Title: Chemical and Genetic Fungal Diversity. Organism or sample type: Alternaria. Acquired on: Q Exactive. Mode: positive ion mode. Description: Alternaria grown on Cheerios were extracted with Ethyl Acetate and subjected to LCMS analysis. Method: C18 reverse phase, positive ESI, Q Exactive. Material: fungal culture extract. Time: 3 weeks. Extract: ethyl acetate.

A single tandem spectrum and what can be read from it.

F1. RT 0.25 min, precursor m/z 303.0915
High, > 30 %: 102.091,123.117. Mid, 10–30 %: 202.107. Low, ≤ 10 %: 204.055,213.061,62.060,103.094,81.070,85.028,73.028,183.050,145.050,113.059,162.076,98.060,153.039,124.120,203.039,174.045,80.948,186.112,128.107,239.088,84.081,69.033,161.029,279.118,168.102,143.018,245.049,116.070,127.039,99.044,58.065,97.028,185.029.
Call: Fragments with one fitting formula: 162.076 C6H12NO4+, 145.050 C6H9O4+, 102.091 C5H12NO+, 85.028 C4H5O2+, 81.070 C6H9+, 73.028 C3H5O2+, 62.060 C2H8NO+. No confident formula. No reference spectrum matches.
